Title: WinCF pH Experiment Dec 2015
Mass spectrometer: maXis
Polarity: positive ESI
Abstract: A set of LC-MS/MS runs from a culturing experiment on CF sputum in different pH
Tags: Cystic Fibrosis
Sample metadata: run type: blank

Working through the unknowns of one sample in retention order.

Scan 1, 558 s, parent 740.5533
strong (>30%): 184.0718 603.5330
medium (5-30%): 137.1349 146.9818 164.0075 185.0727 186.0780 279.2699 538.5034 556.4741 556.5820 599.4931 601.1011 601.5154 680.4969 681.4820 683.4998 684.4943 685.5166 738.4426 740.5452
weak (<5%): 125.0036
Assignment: Probably PC O-34:4, C42H78NO7P, as [M+H]+. (p = 0.81).
Peak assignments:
  685.5166: C39H74O7P+
  684.4943: C38H71NO7P+
  683.4998: C39H72O7P+
  681.4820: C39H70O7P+
  680.4969: C39H71NO6P+
  603.5330: C39H71O4+
  601.5154: C39H69O4+
  556.5820: C39H74N+

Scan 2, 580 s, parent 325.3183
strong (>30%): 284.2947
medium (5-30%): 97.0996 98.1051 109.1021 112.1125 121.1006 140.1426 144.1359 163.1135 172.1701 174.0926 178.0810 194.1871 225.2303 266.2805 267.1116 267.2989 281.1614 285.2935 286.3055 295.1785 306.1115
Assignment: Tentative composition C20H41N2O+. This spectrum alone may not be enough to confirm it. (p = 0.64).
Peak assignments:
  284.2947: C18H38NO+
  225.2303: C14H29N2+
  172.1701: C10H22NO+
  140.1426: C9H18N+
  121.1006: C9H13+
  112.1125: C7H14N+
  97.0996: C7H13+

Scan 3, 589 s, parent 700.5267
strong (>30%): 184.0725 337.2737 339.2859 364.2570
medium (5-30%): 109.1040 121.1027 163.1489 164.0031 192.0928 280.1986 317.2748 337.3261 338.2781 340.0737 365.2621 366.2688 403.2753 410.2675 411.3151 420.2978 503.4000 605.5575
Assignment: Tentative composition C39H75NO7P+. (p = 0.64).
Peak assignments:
  410.2675: C19H41NO6P+
  364.2570: C22H36O4+•
  339.2859: C21H39O3+
  337.2737: C21H37O3+

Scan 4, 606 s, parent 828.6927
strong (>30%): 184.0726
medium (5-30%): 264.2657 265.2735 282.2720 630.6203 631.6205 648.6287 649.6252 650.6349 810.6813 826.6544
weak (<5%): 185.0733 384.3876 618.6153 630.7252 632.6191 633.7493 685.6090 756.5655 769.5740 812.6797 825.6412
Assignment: Precursor loses H2O to 810.6813, C6H12O6 to 648.6287.

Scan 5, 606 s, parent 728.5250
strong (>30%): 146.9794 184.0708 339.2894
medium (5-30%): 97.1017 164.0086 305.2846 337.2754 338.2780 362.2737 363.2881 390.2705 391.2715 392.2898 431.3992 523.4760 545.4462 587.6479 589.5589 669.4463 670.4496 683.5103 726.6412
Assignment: By mass alone: 97.1017 C7H13+.

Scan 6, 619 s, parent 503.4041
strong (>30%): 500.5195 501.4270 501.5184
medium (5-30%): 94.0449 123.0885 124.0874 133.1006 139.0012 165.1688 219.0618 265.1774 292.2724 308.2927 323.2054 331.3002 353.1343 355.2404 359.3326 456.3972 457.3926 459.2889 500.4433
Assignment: By mass alone: 133.1006 C10H13+.

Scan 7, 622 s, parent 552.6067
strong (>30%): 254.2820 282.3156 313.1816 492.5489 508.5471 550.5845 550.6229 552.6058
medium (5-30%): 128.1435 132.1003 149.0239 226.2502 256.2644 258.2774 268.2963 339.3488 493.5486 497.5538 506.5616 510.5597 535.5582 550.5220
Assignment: Precursor loses C3H6 to 510.5597. By mass alone: 128.1435 C8H18N+.
